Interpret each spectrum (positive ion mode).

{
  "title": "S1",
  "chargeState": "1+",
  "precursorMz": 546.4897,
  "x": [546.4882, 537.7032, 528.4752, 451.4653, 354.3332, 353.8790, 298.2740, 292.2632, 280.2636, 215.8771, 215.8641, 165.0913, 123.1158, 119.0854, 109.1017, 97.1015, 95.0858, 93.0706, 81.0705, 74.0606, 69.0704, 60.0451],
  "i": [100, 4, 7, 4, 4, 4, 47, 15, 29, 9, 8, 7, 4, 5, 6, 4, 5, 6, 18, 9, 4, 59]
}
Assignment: Tentatively the lipid Cer 35:4;O2 (C35H63NO3, [M+H]+). Eluted at 850 s.
Annotated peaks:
  546.4882 = precursor
  298.2740 = C18H36NO2+
  280.2636 = C18H34NO+
  165.0913 = C10H13O2+
  119.0854 = C9H11+
  109.1017 = C8H13+
  97.1015 = C7H13+
  95.0858 = C7H11+
  93.0706 = C7H9+
  81.0705 = C6H9+
  74.0606 = C3H8NO+
  69.0704 = C5H9+
  60.0451 = C2H6NO+

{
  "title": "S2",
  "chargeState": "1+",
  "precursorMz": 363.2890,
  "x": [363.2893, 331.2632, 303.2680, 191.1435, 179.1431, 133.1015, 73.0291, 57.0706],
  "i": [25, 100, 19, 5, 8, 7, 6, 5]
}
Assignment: Ion C23H39O3+, likely [M+H]+ of C23H38O3; structure open. Eluted at 844 s.
Annotated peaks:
  363.2893 = precursor
  331.2632 = C22H35O2+ loss of CH4O
  191.1435 = C13H19O+ loss of C10H20O2
  179.1431 = C12H19O+ loss of C11H20O2
  133.1015 = C10H13+
  73.0291 = C3H5O2+
  57.0706 = C4H9+

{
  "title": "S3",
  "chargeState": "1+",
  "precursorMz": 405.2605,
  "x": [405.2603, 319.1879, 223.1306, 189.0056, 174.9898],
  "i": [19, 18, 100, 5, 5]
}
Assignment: Tentative composition C22H38NaO5+. Eluted at 845 s.
Annotated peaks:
  405.2603 = precursor
  319.1879 = C17H28NaO4+ loss of C5H10O
  223.1306 = C11H20NaO3+ loss of C11H18O2

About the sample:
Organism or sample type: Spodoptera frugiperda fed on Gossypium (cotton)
MS platform: Q Exactive
Preparation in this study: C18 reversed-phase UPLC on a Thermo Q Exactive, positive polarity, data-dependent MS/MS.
Material: larval midgut content
Method: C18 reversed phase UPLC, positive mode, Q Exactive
Project: Massive Cotton pos gutcontent faeces
MassIVE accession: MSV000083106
